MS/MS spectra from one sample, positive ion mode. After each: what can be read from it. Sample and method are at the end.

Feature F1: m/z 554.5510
strong (>30%): 57.0696 [C4H9+] 70.0645 71.0857 [C5H11+] 88.0749
medium (5-30%): 55.0545 [C4H7+] 58.0645 72.0911 73.0283 [C3H5O2+] 85.0995 [C6H13+] 102.0886
Identity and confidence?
Ion formula probably C35H72NO3+. RT = 147 s

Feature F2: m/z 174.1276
strong (>30%): 51.0223 [C4H3+] 65.0371 [C5H5+] 77.0376 [C6H5+ (C6H11N lost)] 89.0381 [C7H5+ (C5H11N lost)] 91.0546 [C7H7+ (C5H9N lost)] 115.0513
medium (5-30%): 63.0226 [C5H3+] 75.0230 89.0208 90.0433
Best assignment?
Tentatively 2,2,4-Trimethyl-1,2-dihydroquinoline, CC1=CC(C)(C)Nc2ccccc21 (C12H15N, [M+H]+). RT = 148 s.
Candidates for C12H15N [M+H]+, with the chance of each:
2,2,4-Trimethyl-1,2-dihydroquinoline, CC1=CC(C)(C)Nc2ccccc21 (0.55)
not listed (0.45)

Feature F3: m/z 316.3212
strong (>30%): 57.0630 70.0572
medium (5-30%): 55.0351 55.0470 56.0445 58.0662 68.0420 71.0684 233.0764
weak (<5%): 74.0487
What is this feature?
Ion formula probably C19H42NO2+. A better scan would help confirm this. Some main peaks are unassigned, so the spectrum may be mixed. RT = 138 s

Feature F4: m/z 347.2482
strong (>30%): 91.0540 [C7H7+] 117.0576 118.0644 [C8H8N+] 130.0640 [C9H8N+] 132.0811 [C9H10N+] 144.0798 [C10H10N+] 158.0960 [C11H12N+]
medium (5-30%): 77.0383 [C6H5+] 131.0700 145.0840
Which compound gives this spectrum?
Ion formula probably C24H31N2+. RT = 148 s.
Candidates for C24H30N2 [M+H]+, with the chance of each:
CC1=CC(C)(C)Nc2ccc(C3(C)CC(C)(C)Nc4ccccc43)cc21 (0.16)
not listed (0.84)

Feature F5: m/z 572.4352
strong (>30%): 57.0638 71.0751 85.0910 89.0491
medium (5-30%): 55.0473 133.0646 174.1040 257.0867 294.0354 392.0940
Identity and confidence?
Ion formula C28H62NO10+; adduct and structure open. A better scan would help confirm this. Some main peaks are unassigned, so the spectrum may be mixed. RT = 139 s

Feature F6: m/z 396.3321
strong (>30%): 57.0701 [C4H9+] 58.0726 89.0595 [C4H9O2+]
medium (5-30%): 71.9561 77.0353 90.0631 119.0830 167.0736
weak (<5%): 116.0500
Which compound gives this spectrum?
C20H46NO6+; most likely C20H42O6 as [M+NH4]+. No structure assigned. A better scan would help confirm this. RT = 141 s.
Candidates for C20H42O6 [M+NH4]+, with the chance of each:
2-[2-[2-[2-(2-decoxyethoxy)ethoxy]ethoxy]ethoxy]ethanol, CCCCCCCCCCOCCOCCOCCOCCOCCO (0.27)
2-[2-[12-[2-(2-hydroxyethoxy)ethoxy]dodecoxy]ethoxy]ethanol, OCCOCCOCCCCCCCCCCCCOCCOCCO (0.06)
not listed (0.67)

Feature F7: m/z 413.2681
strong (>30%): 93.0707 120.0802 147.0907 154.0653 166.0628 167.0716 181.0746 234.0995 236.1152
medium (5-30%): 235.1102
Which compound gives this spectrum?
Fragments with one fitting formula: 93.0707 C7H9+. No confident formula. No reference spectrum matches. RT = 146 s

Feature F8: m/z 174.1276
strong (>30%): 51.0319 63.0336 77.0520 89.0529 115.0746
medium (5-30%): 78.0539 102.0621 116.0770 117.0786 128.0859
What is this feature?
Ion formula C12H16N+; adduct and structure open. A better scan would help confirm this. Some main peaks are unassigned, so the spectrum may be mixed. RT = 149 s

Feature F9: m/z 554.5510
strong (>30%): 57.0700 [C4H9+] 88.0752
medium (5-30%): 55.0540 [C4H7+] 58.0727 69.0688 [C5H9+] 70.0653 71.0854 [C5H11+] 73.0280 [C3H5O2+] 102.0897
weak (<5%): 85.1018 [C6H13+]
What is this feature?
Ion formula probably C35H72NO3+. RT = 145 s

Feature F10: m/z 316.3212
strong (>30%): 55.0427 57.0700 [C4H9+] 68.0495 [C4H6N+] 70.0666
medium (5-30%): 55.0507 56.0502 [C3H6N+] 58.0641 [C3H8N+] 88.0726 106.0671 262.7339
Identity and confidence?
[M+H]+ of C19H41NO2; a weak lead is 2-[2-hydroxyethyl(pentadecyl)amino]ethanol, CCCCCCCCCCCCCCCN(CCO)CCO or something close to it. Likely class: Organonitrogen compounds. RT = 139 s.
Candidates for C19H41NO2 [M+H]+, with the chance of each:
2-[2-hydroxyethyl(pentadecyl)amino]ethanol, CCCCCCCCCCCCCCCN(CCO)CCO (0.54)
not listed (0.46)

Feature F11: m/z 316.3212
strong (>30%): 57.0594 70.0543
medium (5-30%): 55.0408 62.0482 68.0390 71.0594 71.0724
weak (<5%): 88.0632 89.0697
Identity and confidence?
Ion formula C19H42NO2+; adduct and structure open. A better scan would help confirm this. Some main peaks are unassigned, so the spectrum may be mixed. RT = 138 s

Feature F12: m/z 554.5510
strong (>30%): 57.0691 [C4H9+] 70.0649 71.0851 [C5H11+] 88.0746
medium (5-30%): 55.0550 [C4H7+] 58.0690 71.0686 81.0683 [C6H9+] 85.0984 102.0920
Which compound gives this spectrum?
Ion formula probably C35H72NO3+. RT = 143 s

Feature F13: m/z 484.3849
strong (>30%): 57.0698 [C4H9+]
medium (5-30%): 55.0557 [C4H7+] 71.0844 [C5H11+] 77.0372 [C6H5+] 86.0961 89.0582 [C4H9O2+]
weak (<5%): 85.0998 [C6H13+]
Best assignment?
C24H54NO8+; most likely C24H50O8 as [M+NH4]+. No structure assigned. Likely class: Organooxygen compounds. RT = 140 s.
Candidates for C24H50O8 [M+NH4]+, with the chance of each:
CCCCCCCCCCOCCOCCOCCOCCOCCOCCOCCO (0.50)
CC(C)CCCCCCCOCCOCCOCCOCCOCCOCCOCCO (0.05)
CCCCCCCCOCCOCCOCCOCCOCCOCCOCCOCC (0.04)
not listed (0.41)

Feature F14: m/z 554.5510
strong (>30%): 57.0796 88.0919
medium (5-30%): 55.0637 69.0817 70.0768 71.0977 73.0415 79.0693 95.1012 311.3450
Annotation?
Ion formula probably C35H72NO3+. A better scan would help confirm this. Some main peaks are unassigned, so the spectrum may be mixed. RT = 149 s

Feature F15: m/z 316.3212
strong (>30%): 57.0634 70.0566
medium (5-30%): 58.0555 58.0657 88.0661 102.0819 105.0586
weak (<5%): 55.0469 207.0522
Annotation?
Ion formula probably C19H42NO2+. A better scan would help confirm this. Some main peaks are unassigned, so the spectrum may be mixed. RT = 139 s

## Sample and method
Sample origin: Antarctic bacteria
MS platform: Agilent QTOF
Medium: ISP4
Data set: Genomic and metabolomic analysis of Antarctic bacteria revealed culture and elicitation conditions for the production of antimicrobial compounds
Tags: Metabolome, Antarctic, Bacteria
